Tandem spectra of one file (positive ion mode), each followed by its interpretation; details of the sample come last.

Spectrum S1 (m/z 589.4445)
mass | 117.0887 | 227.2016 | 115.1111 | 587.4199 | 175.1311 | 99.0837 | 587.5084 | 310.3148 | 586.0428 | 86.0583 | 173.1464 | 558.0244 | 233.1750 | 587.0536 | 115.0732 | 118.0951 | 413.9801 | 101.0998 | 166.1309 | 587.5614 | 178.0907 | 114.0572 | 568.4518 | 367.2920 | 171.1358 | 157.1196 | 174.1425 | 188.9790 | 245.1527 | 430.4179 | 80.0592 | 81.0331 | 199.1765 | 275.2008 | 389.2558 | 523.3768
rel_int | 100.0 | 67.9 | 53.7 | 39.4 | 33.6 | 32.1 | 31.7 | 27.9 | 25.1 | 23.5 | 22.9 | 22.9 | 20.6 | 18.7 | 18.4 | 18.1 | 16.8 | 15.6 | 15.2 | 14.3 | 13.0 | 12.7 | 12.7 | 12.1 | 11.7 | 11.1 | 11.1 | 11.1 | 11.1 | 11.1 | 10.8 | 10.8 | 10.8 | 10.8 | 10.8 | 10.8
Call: Best ion formula, uncertain: C36H61O6+. A better scan would help confirm this. Some main peaks are unassigned, so the spectrum may be mixed. Elutes at 8.7 min.

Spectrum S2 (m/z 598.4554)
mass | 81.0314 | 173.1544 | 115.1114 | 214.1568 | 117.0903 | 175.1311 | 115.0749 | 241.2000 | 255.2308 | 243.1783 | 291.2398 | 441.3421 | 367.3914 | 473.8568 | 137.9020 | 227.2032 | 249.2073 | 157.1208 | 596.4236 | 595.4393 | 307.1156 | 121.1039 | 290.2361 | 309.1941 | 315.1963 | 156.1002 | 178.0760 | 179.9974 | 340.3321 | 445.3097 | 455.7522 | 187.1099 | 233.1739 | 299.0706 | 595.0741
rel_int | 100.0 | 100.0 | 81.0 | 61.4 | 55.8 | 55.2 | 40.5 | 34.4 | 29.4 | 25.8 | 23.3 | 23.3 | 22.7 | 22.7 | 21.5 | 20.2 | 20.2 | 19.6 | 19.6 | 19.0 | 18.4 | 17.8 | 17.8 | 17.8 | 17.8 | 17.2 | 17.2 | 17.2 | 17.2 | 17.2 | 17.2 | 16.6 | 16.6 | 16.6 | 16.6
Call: Best ion formula, uncertain: C30H64NO10+. A better scan would help confirm this. Elutes at 8.7 min.

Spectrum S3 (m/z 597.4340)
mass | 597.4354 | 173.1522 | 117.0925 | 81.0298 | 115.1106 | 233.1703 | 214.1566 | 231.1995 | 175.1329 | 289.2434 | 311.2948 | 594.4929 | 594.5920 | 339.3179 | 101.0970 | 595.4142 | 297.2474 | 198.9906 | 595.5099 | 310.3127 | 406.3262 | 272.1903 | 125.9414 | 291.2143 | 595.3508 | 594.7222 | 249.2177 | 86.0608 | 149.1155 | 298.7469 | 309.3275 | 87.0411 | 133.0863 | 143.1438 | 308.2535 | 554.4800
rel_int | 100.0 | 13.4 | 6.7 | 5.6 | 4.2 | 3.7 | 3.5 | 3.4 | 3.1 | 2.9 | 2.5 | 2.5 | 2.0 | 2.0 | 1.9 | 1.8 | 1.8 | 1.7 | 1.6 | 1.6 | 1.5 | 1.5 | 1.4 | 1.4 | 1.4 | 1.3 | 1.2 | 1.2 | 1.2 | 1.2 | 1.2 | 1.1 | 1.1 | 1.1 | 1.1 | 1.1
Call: Best ion formula, uncertain: C32H62NaO8+. This ion alone may not settle the call. Elutes at 8.7 min.

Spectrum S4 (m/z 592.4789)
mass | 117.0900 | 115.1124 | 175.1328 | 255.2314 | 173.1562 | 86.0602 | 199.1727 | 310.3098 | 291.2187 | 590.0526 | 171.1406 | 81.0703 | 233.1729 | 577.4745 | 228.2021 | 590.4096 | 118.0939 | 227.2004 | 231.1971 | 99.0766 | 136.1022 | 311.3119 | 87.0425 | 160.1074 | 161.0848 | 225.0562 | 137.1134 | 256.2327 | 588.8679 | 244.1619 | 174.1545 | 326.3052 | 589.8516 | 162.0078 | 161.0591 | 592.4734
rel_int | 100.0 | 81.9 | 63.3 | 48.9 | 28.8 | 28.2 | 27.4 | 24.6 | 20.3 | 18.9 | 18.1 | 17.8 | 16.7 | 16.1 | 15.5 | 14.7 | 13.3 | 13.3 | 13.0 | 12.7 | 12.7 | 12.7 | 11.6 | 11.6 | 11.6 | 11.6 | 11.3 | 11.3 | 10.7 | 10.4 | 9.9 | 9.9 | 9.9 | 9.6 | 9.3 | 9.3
ion | C6H13O2+ | C7H15O+ | C9H19O3+ | C16H31O2+ | - | - | - | C20H40NO+ | C18H29NO2+• | - | - | C6H9+ | C12H25O4+ | - | - | - | - | C14H27O2+ | C16H25N+• | - | - | - | - | - | - | - | - | - | - | - | - | C20H40NO2+ | - | - | C10H9O2+ | C32H66NO8+ precursor
Call: Best ion formula, uncertain: C32H66NO8+. A better scan would help confirm this. Estimated probability 0.78. Elutes at 8.8 min.

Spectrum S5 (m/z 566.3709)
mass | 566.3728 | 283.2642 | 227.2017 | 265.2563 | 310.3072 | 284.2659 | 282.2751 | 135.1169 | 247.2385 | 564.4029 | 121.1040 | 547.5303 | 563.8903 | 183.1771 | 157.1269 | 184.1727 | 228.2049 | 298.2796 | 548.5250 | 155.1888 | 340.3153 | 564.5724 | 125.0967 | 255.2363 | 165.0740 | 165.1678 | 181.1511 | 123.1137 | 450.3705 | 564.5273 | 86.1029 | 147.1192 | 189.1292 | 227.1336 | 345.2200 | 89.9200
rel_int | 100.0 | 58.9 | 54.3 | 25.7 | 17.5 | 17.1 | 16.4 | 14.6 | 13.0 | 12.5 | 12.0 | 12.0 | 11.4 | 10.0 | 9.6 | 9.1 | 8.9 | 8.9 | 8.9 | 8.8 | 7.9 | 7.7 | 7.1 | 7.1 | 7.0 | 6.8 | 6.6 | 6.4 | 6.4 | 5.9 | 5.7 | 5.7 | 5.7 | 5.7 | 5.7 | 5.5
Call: Fragments with one fitting formula: 135.1169 C10H15+, 125.0967 C8H13O+. No confident formula. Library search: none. Elutes at 8.7 min.

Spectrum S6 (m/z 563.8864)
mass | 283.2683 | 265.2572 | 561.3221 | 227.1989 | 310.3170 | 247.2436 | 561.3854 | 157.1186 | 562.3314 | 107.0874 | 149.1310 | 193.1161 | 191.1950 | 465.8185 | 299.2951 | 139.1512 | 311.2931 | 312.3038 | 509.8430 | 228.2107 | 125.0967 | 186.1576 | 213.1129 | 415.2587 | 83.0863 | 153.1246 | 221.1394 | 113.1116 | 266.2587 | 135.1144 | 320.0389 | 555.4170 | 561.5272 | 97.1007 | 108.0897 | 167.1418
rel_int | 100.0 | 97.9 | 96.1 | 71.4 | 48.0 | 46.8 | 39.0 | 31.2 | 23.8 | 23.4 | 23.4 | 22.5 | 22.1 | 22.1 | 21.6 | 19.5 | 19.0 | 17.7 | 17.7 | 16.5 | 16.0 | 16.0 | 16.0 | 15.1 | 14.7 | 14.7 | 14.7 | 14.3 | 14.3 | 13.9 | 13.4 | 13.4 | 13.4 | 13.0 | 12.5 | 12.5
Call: Fragments with one fitting formula: 125.0967 C8H13O+, 97.1007 C7H13+, 83.0863 C6H11+. No confident formula. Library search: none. Elutes at 8.7 min.

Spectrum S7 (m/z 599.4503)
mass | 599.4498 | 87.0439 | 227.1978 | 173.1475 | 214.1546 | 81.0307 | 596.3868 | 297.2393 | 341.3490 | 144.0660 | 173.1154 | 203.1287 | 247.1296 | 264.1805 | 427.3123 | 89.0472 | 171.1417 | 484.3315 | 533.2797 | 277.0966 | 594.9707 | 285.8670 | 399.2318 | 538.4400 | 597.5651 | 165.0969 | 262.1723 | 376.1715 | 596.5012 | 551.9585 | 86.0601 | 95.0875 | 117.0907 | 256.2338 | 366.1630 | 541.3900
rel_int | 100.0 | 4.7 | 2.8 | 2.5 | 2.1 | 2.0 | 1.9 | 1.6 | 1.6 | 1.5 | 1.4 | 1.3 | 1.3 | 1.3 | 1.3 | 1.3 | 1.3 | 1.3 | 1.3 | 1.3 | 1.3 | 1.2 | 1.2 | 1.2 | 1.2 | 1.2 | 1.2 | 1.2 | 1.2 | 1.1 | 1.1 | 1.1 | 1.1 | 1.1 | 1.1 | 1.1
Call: Best ion formula, uncertain: C32H64NaO8+. A better scan would help confirm this. Elutes at 8.7 min.

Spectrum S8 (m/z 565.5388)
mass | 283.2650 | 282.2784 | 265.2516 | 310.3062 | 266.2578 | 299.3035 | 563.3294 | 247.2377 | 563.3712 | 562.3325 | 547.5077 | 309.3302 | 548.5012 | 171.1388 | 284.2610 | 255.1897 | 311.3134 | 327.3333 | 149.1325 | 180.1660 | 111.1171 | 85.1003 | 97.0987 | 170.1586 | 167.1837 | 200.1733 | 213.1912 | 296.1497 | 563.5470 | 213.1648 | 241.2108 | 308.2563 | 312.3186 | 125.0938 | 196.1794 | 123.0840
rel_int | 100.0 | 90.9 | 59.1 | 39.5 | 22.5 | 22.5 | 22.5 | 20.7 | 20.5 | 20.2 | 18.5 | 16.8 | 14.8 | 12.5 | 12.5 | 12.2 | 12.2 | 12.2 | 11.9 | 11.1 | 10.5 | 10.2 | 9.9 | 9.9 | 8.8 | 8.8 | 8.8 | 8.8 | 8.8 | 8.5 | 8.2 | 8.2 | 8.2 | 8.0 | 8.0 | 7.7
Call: Fragments with one fitting formula: 149.1325 C11H17+, 111.1171 C8H15+, 85.1003 C6H13+. No confident formula. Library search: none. Elutes at 8.8 min.

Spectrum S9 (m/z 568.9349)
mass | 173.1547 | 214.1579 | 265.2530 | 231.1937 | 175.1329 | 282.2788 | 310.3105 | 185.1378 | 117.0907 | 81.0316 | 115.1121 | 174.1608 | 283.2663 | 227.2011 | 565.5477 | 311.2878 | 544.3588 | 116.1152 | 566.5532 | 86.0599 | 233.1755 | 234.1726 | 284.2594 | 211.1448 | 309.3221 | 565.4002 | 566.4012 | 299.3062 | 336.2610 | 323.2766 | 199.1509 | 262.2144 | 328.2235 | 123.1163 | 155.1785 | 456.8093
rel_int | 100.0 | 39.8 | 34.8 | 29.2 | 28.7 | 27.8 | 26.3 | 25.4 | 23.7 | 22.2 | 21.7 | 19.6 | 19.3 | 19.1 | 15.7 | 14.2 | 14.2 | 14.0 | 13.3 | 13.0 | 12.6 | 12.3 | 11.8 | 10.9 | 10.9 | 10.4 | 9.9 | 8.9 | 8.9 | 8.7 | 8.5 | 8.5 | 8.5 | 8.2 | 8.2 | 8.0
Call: Fragments with one fitting formula: 155.1785 C11H23+, 123.1163 C9H15+, 115.1121 C7H15O+, 86.0599 C4H8NO+. No confident formula. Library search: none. Elutes at 8.6 min.

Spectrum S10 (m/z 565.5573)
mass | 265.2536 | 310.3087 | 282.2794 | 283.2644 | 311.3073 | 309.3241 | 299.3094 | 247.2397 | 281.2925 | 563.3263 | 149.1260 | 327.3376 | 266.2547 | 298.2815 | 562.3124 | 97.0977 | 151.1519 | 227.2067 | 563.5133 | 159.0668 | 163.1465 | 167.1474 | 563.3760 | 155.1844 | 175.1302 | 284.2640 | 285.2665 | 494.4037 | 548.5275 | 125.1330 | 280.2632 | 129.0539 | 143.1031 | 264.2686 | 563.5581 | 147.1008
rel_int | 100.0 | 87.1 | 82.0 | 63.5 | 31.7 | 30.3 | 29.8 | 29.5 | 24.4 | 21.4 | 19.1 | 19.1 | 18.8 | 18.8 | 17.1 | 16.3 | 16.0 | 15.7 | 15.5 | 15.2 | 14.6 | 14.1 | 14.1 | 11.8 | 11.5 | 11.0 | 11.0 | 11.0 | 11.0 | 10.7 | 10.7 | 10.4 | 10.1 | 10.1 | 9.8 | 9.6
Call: Precursor loses NH3 to 548.5275. Fragments with one fitting formula: 125.1330 C9H17+. No confident formula. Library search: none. Elutes at 8.8 min.

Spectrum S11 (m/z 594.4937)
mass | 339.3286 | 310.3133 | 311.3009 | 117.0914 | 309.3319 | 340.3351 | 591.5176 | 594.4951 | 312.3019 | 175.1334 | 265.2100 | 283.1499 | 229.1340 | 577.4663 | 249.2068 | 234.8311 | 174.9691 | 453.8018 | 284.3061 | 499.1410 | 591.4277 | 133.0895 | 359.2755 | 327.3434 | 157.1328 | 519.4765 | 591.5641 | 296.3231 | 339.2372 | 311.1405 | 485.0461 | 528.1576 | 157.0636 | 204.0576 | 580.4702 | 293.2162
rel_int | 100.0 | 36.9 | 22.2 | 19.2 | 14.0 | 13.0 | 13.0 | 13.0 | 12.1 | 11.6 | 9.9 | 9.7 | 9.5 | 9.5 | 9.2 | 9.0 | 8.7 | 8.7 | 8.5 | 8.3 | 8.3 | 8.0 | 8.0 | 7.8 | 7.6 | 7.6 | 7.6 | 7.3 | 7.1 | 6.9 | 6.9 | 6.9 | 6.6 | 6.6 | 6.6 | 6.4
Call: Best ion formula, uncertain: C32H68NO8+. A better scan would help confirm this. Elutes at 8.7 min.

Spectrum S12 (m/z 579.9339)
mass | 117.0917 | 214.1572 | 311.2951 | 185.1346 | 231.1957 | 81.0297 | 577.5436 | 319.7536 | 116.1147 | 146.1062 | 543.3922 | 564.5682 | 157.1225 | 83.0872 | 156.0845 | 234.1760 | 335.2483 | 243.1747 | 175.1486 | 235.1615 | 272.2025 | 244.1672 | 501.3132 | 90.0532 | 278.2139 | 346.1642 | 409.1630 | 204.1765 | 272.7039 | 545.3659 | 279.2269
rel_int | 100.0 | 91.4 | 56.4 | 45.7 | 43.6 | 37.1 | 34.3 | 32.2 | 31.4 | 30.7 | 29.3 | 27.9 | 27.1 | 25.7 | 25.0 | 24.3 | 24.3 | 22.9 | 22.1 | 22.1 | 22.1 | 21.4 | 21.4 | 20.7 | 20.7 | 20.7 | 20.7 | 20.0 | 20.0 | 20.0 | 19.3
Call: Fragments with one fitting formula: 157.1225 C9H17O2+, 117.0917 C6H13O2+. No confident formula. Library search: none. Elutes at 8.6 min.

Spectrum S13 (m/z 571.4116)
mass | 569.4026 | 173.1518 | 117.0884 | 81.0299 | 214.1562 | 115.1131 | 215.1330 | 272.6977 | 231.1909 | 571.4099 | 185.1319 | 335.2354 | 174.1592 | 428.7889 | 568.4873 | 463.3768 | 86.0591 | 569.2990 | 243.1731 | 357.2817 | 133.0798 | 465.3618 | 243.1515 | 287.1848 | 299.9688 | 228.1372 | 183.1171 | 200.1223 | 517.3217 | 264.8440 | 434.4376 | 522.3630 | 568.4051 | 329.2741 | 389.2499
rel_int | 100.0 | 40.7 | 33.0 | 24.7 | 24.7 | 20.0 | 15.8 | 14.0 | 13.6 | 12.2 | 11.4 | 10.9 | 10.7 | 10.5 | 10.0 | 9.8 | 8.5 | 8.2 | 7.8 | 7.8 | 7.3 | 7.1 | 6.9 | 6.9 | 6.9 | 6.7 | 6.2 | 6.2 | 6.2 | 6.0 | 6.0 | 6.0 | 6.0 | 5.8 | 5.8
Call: Fragments with one fitting formula: 174.1592 C8H20N3O+, 86.0591 C4H8NO+. No confident formula. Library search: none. Elutes at 8.5 min.

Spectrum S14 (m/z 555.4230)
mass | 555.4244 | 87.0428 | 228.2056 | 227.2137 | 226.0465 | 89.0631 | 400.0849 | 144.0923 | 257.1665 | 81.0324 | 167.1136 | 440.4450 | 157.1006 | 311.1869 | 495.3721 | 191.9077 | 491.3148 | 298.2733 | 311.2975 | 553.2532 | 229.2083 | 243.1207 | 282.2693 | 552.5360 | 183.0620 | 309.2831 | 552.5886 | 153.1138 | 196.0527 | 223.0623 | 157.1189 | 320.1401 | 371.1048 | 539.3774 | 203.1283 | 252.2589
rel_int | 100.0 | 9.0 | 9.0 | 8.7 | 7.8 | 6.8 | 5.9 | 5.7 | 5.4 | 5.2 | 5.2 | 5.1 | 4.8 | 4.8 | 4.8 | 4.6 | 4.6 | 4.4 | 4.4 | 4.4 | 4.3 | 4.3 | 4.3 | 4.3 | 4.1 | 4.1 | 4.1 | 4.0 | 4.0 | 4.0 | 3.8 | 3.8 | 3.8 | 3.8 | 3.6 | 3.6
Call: Composition C30H60NaO7+; not identified further. A better scan would help confirm this. Elutes at 8.7 min.

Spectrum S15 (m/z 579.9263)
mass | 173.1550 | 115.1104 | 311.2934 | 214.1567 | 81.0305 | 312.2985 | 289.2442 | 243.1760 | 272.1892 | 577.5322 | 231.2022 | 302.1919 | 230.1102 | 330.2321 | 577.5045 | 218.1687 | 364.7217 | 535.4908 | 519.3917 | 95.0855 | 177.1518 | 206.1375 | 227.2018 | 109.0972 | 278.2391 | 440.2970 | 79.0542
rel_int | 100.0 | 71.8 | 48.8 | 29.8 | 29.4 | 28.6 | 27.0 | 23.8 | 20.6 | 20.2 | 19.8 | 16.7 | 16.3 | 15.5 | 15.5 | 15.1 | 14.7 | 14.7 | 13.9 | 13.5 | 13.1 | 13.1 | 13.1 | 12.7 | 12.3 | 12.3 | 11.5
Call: Fragments with one fitting formula: 95.0855 C7H11+, 79.0542 C6H7+. No confident formula. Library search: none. Elutes at 8.6 min.

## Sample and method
Organism or sample type: Homo sapiens
MS platform: maXis
Study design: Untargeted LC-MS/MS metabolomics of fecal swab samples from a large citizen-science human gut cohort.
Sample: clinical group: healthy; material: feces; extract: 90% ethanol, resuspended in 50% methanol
Project: AmericanGut3K dataset
